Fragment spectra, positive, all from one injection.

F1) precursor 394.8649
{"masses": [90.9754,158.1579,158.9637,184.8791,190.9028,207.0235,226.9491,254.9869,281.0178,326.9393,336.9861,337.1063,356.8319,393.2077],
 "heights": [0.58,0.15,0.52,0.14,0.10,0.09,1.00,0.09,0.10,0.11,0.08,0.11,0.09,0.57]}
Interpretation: Reads as inorganic or metal-containing ion. (p = 0.80). Elutes at 834 s.

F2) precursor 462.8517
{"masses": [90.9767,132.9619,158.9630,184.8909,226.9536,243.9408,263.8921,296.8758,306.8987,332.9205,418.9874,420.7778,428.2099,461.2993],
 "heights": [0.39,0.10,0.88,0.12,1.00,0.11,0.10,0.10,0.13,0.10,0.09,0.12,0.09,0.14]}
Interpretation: Reads as inorganic or metal-containing ion. (p = 0.65). Elutes at 835 s.

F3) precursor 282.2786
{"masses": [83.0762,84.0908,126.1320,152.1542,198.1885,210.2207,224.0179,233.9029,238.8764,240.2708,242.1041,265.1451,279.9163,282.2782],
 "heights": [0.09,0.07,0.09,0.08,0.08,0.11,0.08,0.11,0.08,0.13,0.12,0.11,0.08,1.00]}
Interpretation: Ion formula probably C18H36NO+. A better scan would help confirm this. Elutes at 837 s.

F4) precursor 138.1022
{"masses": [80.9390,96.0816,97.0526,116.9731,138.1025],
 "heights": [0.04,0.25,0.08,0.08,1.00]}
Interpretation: Ion formula probably C7H12N3+. A better scan would help confirm this. Elutes at 837 s.

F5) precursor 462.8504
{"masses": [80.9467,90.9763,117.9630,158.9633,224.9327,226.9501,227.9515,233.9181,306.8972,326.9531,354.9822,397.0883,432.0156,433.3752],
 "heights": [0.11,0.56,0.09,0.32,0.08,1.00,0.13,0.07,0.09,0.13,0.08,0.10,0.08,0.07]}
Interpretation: Reads as inorganic or metal-containing ion. (p = 0.65). Elutes at 837 s.

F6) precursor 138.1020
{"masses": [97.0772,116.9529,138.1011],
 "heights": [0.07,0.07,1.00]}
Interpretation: The ion is C7H12N3+. A better scan would help confirm this. Elutes at 838 s.

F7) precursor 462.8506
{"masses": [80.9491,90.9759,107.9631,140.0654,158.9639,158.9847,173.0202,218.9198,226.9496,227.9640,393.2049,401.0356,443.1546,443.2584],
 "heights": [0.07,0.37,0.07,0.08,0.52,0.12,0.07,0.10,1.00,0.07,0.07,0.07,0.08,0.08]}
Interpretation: Reads as inorganic or metal-containing ion. (p = 0.65). Elutes at 839 s.

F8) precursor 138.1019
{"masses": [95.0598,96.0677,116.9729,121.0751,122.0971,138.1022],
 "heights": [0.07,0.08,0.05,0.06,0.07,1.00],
 "assignment": ["C5H7N2+ (loss of C2H5N)","","","C7H9N2+ (loss of NH3)","","C7H12N3+ (precursor)"]}
Interpretation: Ion C7H12N3+, likely [M+H]+ of C7H11N3; structure open. (p = 0.71). Elutes at 839 s.

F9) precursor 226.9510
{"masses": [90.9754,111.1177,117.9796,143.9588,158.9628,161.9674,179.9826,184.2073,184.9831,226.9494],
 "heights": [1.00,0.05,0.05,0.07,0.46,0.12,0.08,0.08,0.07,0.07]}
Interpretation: Reads as inorganic or metal-containing ion. (p = 0.80). Elutes at 840 s.

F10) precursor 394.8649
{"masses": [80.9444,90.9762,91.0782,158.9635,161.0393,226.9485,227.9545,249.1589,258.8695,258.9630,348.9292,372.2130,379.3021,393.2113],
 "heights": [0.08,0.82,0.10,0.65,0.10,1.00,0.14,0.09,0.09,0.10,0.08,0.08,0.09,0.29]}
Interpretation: Reads as inorganic or metal-containing ion. A better scan would help confirm this. (p = 0.59). Elutes at 841 s.

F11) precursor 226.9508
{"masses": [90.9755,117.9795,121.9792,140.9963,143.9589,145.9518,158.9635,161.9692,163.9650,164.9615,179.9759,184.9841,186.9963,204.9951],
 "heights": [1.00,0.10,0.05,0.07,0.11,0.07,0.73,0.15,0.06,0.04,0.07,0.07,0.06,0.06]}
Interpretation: Reads as inorganic or metal-containing ion. (p = 0.80). Elutes at 841 s.

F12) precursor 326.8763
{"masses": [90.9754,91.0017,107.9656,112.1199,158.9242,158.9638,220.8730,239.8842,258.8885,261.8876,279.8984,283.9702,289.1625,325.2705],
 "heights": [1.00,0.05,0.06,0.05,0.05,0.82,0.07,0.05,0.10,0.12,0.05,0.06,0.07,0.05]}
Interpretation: Reads as inorganic or metal-containing ion. (p = 0.80). Elutes at 842 s.

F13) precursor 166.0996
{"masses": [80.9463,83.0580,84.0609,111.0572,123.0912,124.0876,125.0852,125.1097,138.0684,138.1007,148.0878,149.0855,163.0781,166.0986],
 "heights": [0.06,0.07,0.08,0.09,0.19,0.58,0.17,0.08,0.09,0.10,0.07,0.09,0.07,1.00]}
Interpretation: Precursor loses H2O to 148.0878, C2H4 to 138.0684, C2H2O to 124.0876. No formula scored well. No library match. Elutes at 842 s.

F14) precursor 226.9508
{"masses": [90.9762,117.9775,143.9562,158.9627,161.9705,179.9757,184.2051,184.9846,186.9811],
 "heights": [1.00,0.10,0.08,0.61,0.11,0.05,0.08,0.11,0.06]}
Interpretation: Reads as inorganic or metal-containing ion. (p = 0.80). Elutes at 843 s.

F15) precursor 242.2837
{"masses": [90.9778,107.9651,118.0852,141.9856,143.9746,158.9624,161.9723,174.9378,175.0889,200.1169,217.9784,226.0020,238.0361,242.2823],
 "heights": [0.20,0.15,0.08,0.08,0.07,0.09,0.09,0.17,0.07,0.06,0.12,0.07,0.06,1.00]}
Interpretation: Ion formula probably C16H36N+. A better scan would help confirm this. Elutes at 844 s.

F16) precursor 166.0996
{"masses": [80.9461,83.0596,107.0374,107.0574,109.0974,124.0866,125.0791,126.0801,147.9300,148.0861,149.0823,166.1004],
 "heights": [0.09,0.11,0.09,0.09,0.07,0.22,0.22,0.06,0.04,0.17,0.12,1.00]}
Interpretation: No formula scored well. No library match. Elutes at 845 s.

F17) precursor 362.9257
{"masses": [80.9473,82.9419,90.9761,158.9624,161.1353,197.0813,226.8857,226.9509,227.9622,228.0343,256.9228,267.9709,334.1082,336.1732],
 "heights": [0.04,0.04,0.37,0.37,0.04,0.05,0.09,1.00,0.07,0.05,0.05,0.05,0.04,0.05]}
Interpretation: Reads as inorganic or metal-containing ion. (p = 0.80). Elutes at 845 s.

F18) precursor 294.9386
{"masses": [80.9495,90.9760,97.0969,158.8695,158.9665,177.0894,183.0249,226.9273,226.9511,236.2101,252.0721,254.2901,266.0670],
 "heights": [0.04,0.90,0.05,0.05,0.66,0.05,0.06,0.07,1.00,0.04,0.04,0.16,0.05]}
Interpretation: Reads as inorganic or metal-containing ion. (p = 0.80). Elutes at 846 s.

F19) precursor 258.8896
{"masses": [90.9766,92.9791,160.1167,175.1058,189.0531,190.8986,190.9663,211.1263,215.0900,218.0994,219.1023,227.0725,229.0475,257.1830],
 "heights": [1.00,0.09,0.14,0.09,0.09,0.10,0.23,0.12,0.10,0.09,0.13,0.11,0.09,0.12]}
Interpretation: Reads as salt cluster ion (CH5O4Cl2Na3K+). A better scan would help confirm this. (p = 0.94). Elutes at 847 s.

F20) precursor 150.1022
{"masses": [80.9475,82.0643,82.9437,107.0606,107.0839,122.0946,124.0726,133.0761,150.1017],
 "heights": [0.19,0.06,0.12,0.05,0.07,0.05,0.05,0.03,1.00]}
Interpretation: Ion formula probably C8H12N3+. A better scan would help confirm this. Elutes at 848 s.

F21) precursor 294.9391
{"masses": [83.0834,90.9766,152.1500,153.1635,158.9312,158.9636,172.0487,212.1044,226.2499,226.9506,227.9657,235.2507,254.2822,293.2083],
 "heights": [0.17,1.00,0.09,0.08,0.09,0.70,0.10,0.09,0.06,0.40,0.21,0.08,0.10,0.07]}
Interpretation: Reads as salt cluster ion (C4O4F6Na3+). (p = 0.97). Elutes at 848 s.

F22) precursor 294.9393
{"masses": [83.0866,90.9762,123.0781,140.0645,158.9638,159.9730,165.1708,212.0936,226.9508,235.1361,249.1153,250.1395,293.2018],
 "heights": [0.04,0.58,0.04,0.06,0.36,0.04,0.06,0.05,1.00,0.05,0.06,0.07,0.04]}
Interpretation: Reads as salt cluster ion (C4O4F6Na3+). (p = 0.97). Elutes at 849 s.

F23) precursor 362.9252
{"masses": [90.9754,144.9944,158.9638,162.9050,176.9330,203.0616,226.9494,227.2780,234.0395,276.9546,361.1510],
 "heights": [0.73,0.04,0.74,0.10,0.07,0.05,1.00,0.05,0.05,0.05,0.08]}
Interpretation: Reads as inorganic or metal-containing ion. (p = 0.80). Elutes at 849 s.

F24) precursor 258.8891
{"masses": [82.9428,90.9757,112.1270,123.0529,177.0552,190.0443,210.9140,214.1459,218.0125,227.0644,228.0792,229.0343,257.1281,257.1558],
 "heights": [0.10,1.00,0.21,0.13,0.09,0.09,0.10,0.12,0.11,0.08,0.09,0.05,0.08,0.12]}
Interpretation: Reads as salt cluster ion (CH5O4Cl2Na3K+). A better scan would help confirm this. (p = 0.94). Elutes at 849 s.

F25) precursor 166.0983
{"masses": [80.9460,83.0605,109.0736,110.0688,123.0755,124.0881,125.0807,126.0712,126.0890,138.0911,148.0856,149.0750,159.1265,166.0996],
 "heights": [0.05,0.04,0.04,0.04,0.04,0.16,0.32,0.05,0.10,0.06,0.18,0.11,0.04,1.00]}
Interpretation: Precursor loses C2H2O to 124.0881. No formula scored well. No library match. Elutes at 850 s.

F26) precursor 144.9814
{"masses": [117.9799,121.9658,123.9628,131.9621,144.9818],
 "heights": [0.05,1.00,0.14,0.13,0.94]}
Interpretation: Reads as inorganic or metal-containing ion. (p = 0.80). Elutes at 850 s.

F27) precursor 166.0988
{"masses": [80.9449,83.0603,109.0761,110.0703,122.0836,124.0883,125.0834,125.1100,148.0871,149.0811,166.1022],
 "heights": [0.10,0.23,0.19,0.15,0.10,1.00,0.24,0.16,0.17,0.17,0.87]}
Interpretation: Precursor loses H2O to 148.0871, C2H2O to 124.0883. No formula scored well. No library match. Elutes at 851 s.

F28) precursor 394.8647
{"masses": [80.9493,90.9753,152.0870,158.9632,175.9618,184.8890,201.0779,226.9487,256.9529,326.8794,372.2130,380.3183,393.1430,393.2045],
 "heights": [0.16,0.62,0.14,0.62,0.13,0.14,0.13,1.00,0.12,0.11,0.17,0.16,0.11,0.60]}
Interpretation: Reads as inorganic or metal-containing ion. (p = 0.65). Elutes at 851 s.

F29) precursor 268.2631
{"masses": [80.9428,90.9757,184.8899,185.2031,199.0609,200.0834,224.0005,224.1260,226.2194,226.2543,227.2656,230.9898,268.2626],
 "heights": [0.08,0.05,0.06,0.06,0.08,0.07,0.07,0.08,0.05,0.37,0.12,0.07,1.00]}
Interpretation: The ion is C17H34NO+. A better scan would help confirm this. Elutes at 851 s.

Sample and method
Sample origin: Citrus sinensis
MS platform: maXis 4G
Preparation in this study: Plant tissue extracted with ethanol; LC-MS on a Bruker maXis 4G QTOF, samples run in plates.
This injection: material: Budwood; strain: Hamlin
Title: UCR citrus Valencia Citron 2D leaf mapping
